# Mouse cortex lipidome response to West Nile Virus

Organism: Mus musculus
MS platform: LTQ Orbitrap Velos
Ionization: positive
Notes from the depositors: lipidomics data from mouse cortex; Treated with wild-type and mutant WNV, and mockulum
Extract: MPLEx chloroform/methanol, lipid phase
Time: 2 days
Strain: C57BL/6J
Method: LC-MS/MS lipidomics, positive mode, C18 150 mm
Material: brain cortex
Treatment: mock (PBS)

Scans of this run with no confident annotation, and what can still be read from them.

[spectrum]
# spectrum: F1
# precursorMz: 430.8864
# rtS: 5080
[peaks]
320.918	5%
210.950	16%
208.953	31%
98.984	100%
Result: Likely inorganic or metal-containing ion. (p = 0.80)

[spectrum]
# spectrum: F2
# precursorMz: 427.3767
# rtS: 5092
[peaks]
419.830	4%
353.192	11%
350.889	5%
339.177	4%
312.923	22%
295.152	18%
279.158	5%
267.119	9%
255.118	7%
237.108	5%
235.131	4%
223.094	7%
211.094	7%
203.127	17% <C10H19O4+>
195.099	9%
185.117	18% <C10H17O3+>
183.062	6%
181.084	13%
179.103	7%
147.065	8% <C6H11O4+>
139.111	6% <C9H15O+>
137.057	6%
129.054	66% <C6H9O3+>
123.042	11%
111.044	100% <C6H7O2+>
101.060	65% <C5H9O2+>
Result: Likely formula C26H50O4 ([M+H]+, ion C26H51O4+). Class: Fatty Acyls. A better scan would help confirm this. (p = 0.92).
Structure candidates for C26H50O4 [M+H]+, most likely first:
  bis(8-methylnonyl) hexanedioate, CC(C)CCCCCCCOC(=O)CCCCC(=O)OCCCCCCCC(C)C 0.08
  didecyl hexanedioate, CCCCCCCCCCOC(=O)CCCCC(=O)OCCCCCCCCCC 0.05
  something else 0.87

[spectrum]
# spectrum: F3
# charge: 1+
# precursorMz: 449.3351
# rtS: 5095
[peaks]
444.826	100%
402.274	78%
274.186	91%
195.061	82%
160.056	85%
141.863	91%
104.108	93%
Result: Best ion formula, uncertain: C26H45N2O4+. A better scan would help confirm this.

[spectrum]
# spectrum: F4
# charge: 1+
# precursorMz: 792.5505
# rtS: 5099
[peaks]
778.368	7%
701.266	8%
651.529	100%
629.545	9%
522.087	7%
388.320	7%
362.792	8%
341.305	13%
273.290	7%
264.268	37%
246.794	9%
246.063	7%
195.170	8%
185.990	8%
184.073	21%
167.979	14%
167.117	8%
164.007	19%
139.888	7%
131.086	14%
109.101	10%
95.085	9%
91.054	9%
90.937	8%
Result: Composition C45H79NO8P+; not identified further.

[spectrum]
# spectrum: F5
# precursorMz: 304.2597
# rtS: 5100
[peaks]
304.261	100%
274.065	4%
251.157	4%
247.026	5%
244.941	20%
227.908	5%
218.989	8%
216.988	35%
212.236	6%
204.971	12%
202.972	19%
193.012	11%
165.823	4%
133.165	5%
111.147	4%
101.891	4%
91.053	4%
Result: Composition C18H35NNaO+; not identified further. This ion alone may not settle the call.

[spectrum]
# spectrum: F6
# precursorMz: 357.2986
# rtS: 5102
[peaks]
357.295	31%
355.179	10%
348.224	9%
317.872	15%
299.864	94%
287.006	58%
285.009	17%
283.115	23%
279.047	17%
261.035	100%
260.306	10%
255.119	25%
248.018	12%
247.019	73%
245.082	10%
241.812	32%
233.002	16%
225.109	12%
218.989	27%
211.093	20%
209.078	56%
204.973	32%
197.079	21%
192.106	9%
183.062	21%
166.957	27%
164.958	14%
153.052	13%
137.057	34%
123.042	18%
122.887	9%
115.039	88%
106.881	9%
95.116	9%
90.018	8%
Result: Likely formula C21H40O4 ([M+H]+, ion C21H41O4+).

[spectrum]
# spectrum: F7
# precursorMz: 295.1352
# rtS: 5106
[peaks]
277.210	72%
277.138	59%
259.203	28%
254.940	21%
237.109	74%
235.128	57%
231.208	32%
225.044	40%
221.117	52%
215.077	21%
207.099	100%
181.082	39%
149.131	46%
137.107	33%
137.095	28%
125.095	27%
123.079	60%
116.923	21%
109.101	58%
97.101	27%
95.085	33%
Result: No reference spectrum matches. No formula scored well. Low-mass fragments fit 137.107 C8H13N2+, 109.101 C8H13+, 97.101 C7H13+, 95.085 C7H11+.

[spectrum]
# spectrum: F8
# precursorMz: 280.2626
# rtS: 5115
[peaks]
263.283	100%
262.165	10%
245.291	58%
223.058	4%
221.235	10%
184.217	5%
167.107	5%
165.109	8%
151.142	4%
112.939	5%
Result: Composition C18H34NO+; not identified further. A better scan would help confirm this. Much of the strong signal is not assigned to this ion.

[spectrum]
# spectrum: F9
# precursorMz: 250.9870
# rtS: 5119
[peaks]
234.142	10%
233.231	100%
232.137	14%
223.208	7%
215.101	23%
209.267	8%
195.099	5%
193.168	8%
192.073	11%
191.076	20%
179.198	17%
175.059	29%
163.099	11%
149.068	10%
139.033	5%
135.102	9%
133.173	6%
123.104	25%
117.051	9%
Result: Likely inorganic or metal-containing ion. A better scan would help confirm this. (p = 0.78)

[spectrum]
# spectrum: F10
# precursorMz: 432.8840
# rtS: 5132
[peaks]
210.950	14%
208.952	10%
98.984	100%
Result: Likely inorganic or metal-containing ion. (p = 0.80)

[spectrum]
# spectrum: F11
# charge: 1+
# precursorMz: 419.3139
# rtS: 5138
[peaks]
360.836	32%
342.811	8%
239.002	11%
197.078	17%
174.838	7%
162.992	8%
160.178	8%
149.023	100% <C8H5O3+>
137.058	15%
123.080	10% <C8H11O+>
123.042	21%
120.150	7%
104.992	8%
Result: Likely formula C26H42O4 ([M+H]+, ion C26H43O4+). Class: Benzene and substituted derivatives. (p = 0.86).
Structure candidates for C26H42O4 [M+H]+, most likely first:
  Diisononyl phthalate, CC(C)CCCCCCOC(=O)c1ccccc1C(=O)OCCCCCCC(C)C 0.30
  something else 0.70

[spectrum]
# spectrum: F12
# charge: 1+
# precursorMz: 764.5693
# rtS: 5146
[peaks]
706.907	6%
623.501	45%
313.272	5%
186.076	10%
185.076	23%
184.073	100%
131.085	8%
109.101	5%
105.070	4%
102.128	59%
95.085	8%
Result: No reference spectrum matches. No formula scored well. Low-mass fragments fit 131.085 C10H11+, 102.128 C6H16N+, 95.085 C7H11+.

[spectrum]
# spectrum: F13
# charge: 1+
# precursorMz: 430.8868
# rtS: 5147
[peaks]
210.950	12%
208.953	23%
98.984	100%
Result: Likely inorganic or metal-containing ion. (p = 0.80)

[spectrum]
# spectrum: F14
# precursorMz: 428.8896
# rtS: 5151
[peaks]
359.028	13%
341.017	6%
318.921	9%
208.953	47% <C3H8Cl2O4P+>
149.044	4%
98.984	100%
Result: [M+H]+ of C9H15Cl6O4P; probably Tris(1,3-dichloro-2-propyl) phosphate, O=P(OC(CCl)CCl)(OC(CCl)CCl)OC(CCl)CCl or a near isomer. Class: Organic phosphoric acids and derivatives. (p = 0.77).
Structure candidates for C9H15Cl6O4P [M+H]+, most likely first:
  Tris(1,3-dichloro-2-propyl) phosphate, O=P(OC(CCl)CCl)(OC(CCl)CCl)OC(CCl)CCl 0.49
  something else 0.51

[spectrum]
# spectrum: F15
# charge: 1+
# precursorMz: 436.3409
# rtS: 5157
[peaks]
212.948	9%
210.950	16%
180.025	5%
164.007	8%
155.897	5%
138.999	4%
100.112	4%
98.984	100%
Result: Best ion formula, uncertain: C26H46NO4+. A better scan would help confirm this. Much of the strong signal is not assigned to this ion.

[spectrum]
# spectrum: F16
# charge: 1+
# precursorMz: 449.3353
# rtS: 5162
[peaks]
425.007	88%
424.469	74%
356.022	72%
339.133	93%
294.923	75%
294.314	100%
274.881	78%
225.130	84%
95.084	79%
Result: Best ion formula, uncertain: C26H45N2O4+.
